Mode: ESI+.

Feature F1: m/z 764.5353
184.0729/48% "C5H15NO4P+"
579.5323/43% "C37H71O4+"
623.5015/50% "C34H72O7P+"
717.5875/69%
764.5404/100% "precursor"
Call: Tentative composition C40H79NO10P+. Class: Glycerophospholipids. A better scan would help confirm this. It comes off at 376 s.

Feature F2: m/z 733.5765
184.0730/100% "C5H15NO4P+"
185.0757/11%
Call: A weak lead: SM 35:1;O3, C40H81N2O7P, [M+H]+. It comes off at 378 s.

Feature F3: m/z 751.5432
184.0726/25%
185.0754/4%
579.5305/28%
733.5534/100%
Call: Tentative composition C40H80O10P+. Much of the strong signal is not assigned to this ion. It comes off at 378 s.

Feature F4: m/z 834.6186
184.0731/100% "C5H15NO4P+"
808.5824/77%
Call: Likely the lipid PS 39:0 (C45H88NO10P, [M+H]+). It comes off at 392 s.

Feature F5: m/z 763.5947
184.0731/30% "C5H15NO4P+"
185.0758/7%
186.0773/3%
761.5856/14%
763.5896/100%
Call: Tentative composition C41H84N2O8P+. A better scan would help confirm this. It comes off at 414 s.

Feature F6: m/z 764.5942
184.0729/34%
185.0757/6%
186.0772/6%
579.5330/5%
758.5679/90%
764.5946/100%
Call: Tentative composition C41H84N2O8P+. The selected precursor is its M+1 isotope peak. It comes off at 417 s.

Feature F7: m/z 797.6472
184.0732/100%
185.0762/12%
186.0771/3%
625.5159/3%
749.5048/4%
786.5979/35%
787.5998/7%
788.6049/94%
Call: Composition C46H90N2O6P+; not identified further. A better scan would help confirm this. It comes off at 433 s.

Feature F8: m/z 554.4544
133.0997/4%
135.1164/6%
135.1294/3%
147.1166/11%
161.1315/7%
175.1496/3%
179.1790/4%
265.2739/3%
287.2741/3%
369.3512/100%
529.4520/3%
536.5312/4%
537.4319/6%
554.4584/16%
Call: Small ions: 161.1315 C12H17+, 147.1166 C11H15+, 135.1164 C10H15+. No confident formula. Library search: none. It comes off at 447 s.

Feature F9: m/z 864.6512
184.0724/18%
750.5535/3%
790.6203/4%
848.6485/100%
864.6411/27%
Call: Tentative composition C50H91NO8P+. A better scan would help confirm this. It comes off at 464 s.

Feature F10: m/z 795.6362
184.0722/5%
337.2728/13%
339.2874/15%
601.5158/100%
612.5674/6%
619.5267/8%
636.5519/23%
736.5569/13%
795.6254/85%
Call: Tentative composition C44H89N2NaO6P+. A better scan would help confirm this. It comes off at 466 s.

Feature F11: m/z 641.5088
143.0184/7%
149.0226/100% "C8H5O3+"
151.0960/12% "C6H15O4+"
167.0332/19% "C8H7O4+"
191.0683/9% "C9H12NaO3+"
209.0801/12% "C11H13O4+"
279.1581/11% "C16H23O4+"
329.2156/6%
391.2822/18%
515.4070/10%
532.4423/3%
532.5320/12%
641.5081/73% "precursor"
Call: C39H70NaO5+; most likely C39H70O5 as [M+Na]+. No structure assigned. Class: Glycerolipids. A better scan would help confirm this. It comes off at 467 s.

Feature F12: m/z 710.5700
147.1159/3%
149.0224/4%
161.1311/4%
209.0806/4%
279.1547/3%
289.1775/3%
307.1880/12% "C18H27O4+"
325.1990/9% "C18H29O5+"
369.3497/100% "C27H45+"
391.2831/7% "C24H39O4+"
515.4126/5%
532.5305/4%
641.5064/79%
665.4606/4%
667.5345/24%
675.5284/5%
693.5438/8% "C45H73O5+ (loss of NH3)"
710.5694/31% "precursor"
Call: C45H76NO5+; most likely C45H72O5 as [M+NH4]+. No structure assigned. It comes off at 468 s.

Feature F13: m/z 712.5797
161.1323/3%
307.1892/7% "C18H27O4+"
325.1997/4% "C18H29O5+"
369.3498/100% "C27H45+"
370.3528/4%
391.2852/3%
641.5085/30% "C41H69O5+ (loss of C4H9N)"
667.5358/9%
675.5317/3%
677.5496/5% "C45H73O4+ (loss of H2O + NH3)"
693.5417/5%
695.5544/4%
710.5192/5%
710.5674/20%
712.5825/17% "precursor"
Call: Tentative composition C45H78NO5+. A better scan would help confirm this. It comes off at 468 s.

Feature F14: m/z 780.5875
59.0620/3%
367.3344/2% "C27H43+"
369.3491/54% "C27H45+"
370.3538/4%
371.3565/2%
389.3027/11% "C25H41O3+"
392.2896/5% "C20H43NO4P+"
597.4799/3%
639.5660/5% "C43H75O3+"
641.5064/13%
667.5319/4%
677.5474/5%
693.5355/3%
695.5571/2%
710.5682/10%
712.5809/16%
721.4803/4%
780.5833/100% "precursor"
Call: Tentative composition C45H83NO7P+. Class: Glycerophospholipids. It comes off at 469 s.

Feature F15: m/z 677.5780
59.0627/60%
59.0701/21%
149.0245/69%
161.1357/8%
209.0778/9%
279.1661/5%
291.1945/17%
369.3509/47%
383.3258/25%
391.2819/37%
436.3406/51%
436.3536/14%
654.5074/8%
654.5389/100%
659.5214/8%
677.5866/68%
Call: Tentative composition C41H77N2O5+. Another ion of the same compound would help confirm this. It comes off at 470 s.

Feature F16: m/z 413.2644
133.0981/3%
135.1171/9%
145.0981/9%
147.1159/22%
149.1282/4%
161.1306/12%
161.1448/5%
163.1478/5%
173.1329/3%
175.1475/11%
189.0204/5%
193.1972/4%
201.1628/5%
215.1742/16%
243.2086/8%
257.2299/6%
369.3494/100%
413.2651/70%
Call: C24H38NaO4+; most likely C24H38O4 as [M+Na]+. No structure assigned. Much of the strong signal is not assigned to this ion. It comes off at 473 s.

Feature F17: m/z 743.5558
147.1180/5%
149.1348/3%
161.1331/4% "C12H17+"
175.1471/2%
184.0724/3%
215.1786/3% "C16H23+"
243.2111/3% "C18H27+"
259.2397/3%
273.2567/2%
301.1359/3%
301.1527/3%
369.3503/64%
375.2142/8%
413.2627/56% "C24H38NaO4+"
413.2927/3%
743.5545/100% "precursor"
Call: C47H76NaO5+; most likely C47H76O5 as [M+Na]+. No structure assigned. Class: Steroids and steroid derivatives. Another ion of the same compound would help confirm this. It comes off at 473 s.

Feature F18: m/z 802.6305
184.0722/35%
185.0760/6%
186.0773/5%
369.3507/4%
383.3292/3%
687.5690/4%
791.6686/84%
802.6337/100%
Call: Tentative composition C45H89NO8P+. It comes off at 477 s.

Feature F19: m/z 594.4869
147.1169/8% "C11H15+"
149.0233/65% "C8H5O3+"
161.1336/7%
167.0325/19%
191.0709/18% "C11H11O3+"
209.0815/17%
236.2369/51% "C16H30N+"
254.2480/11% "C16H32NO+"
264.2684/18% "C18H34N+"
279.1589/17%
287.2729/7% "C21H35+"
369.3503/100% "C27H45+"
369.3821/6%
391.2825/47%
413.2636/40%
558.5616/14%
576.5699/80%
577.4570/9% "C39H61O3+ (loss of NH3)"
Call: Composition C39H64NO3+; not identified further. Class: Steroids and steroid derivatives. A better scan would help confirm this. It comes off at 483 s.

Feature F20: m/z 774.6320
184.0725/29% "C5H15NO4P+"
313.2721/13% "C19H37O3+"
339.2875/13% "C21H39O3+"
369.3494/4% "C27H45+"
576.5673/4% "C38H74NO2+"
577.5153/76% "C37H69O4+"
612.5498/10% "C37H75NO3P+"
774.6339/100% "precursor"
Call: C44H89NO7P+; most likely C44H88NO7P as [M+H]+. No structure assigned. A better scan would help confirm this. It comes off at 484 s.

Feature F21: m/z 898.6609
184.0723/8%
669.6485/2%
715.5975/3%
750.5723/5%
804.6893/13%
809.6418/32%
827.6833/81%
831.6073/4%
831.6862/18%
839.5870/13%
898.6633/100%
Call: Tentative composition C52H94NNaO7P+. Another ion of the same compound would help confirm this. It comes off at 497 s.

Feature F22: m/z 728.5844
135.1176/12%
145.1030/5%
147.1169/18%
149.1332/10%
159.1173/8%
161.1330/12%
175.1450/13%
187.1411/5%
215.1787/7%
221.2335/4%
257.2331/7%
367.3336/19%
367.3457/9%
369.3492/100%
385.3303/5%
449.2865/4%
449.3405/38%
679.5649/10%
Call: Small ions: 161.1330 C12H17+, 159.1173 C12H15+, 149.1332 C11H17+, 147.1169 C11H15+, 135.1176 C10H15+. No confident formula. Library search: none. It comes off at 498 s.

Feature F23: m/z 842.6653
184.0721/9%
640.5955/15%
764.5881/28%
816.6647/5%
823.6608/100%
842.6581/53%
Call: Tentative composition C48H93NO8P+. A better scan would help confirm this. Much of the strong signal is not assigned to this ion. It comes off at 502 s.

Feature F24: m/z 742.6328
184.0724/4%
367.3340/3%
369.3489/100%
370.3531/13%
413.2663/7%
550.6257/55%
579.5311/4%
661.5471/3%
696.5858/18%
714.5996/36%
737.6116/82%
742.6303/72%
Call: Tentative composition C47H84NO5+. It comes off at 504 s.

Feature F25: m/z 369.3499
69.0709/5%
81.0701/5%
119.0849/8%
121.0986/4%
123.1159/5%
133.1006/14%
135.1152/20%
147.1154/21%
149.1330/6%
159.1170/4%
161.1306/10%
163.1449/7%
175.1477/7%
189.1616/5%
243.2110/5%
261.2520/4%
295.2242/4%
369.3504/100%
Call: Composition C27H45+; not identified further. A better scan would help confirm this. It comes off at 511 s.

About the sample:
Organism or sample type: Homo sapiens
Material: plasma
Title: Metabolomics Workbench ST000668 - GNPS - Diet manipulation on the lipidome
